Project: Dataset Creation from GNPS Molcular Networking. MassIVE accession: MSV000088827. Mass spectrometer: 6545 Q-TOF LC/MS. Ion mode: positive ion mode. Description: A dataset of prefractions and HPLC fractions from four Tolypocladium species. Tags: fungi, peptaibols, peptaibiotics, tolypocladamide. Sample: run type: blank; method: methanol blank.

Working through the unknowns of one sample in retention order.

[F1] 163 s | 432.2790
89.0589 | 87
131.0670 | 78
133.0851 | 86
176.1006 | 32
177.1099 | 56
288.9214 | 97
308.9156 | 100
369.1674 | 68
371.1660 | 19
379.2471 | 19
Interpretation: Ion formula C18H42NO10+; adduct and structure open. This scan alone may not settle the call. Some main peaks are unassigned, so the spectrum may be mixed.

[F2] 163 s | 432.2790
87.0434 | 57 C4H7O2+
89.0585 | 100
144.9292 | 3
192.0252 | 53
211.1486 | 60 C16H19+
417.0959 | 28
Interpretation: Tentative composition C18H42NO10+. This scan alone may not settle the call. Estimated probability 0.72.

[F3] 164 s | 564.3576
89.0588 | 100 C4H9O2+
133.0872 | 65
221.1356 | 7
381.0802 | 19
Interpretation: [M+NH4]+ of C24H50O13; best candidate, uncertain: dodecaethylene glycol, OCCOCCOCCOCCOCCOCCOCCOCCOCCOCCOCCOCCO. Class: Organooxygen compounds. Estimated probability 0.65.
Chance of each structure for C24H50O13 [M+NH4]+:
- 65% dodecaethylene glycol, OCCOCCOCCOCCOCCOCCOCCOCCOCCOCCOCCOCCO
- 35% something else

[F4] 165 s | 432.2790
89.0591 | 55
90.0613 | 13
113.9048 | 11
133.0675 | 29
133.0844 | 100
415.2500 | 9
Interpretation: Ion formula C18H42NO10+; adduct and structure open. This scan alone may not settle the call. Some main peaks are unassigned, so the spectrum may be mixed.

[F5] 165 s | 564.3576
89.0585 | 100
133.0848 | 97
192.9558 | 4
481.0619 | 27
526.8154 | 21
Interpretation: Tentative composition C24H54NO13+. This scan alone may not settle the call.

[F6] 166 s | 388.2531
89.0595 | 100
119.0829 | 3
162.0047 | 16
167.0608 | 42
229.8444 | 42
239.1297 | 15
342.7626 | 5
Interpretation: [M+NH4]+ of C16H34O9, probably Octaethylene glycol, OCCOCCOCCOCCOCCOCCOCCOCCO.

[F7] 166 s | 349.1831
89.0604 | 30
147.1174 | 18 C11H15+
161.1346 | 13
173.1319 | 34 C13H17+
236.9370 | 10
239.1795 | 24 C18H23+
242.9175 | 13
303.1892 | 12
308.1326 | 15
349.1836 | 100 C20H29O3S+ precursor
Interpretation: [M+H]+ of C20H28O3S; best candidate, uncertain: ethyl dibunate, CCOS(=O)(=O)c1cc(C(C)(C)C)cc2cc(C(C)(C)C)ccc12. Estimated probability 0.52.
Chance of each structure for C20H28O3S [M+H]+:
- 52% ethyl dibunate, CCOS(=O)(=O)c1cc(C(C)(C)C)cc2cc(C(C)(C)C)ccc12
- 48% something else

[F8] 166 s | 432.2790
89.0620 | 17
133.0852 | 100 C6H13O3+
177.1110 | 24 C8H17O4+
178.1178 | 10
235.1127 | 7
263.0567 | 13
355.1544 | 7
396.9191 | 6
415.2523 | 7 C18H39O10+ loss of NH3
416.2568 | 6
Interpretation: [M+NH4]+ of C18H38O10; best candidate, uncertain: Nonaethylene glycol, OCCOCCOCCOCCOCCOCCOCCOCCOCCO. Class: Organooxygen compounds. Estimated probability 0.53.
Chance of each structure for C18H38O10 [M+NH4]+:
- 53% Nonaethylene glycol, OCCOCCOCCOCCOCCOCCOCCOCCOCCO
- 47% something else
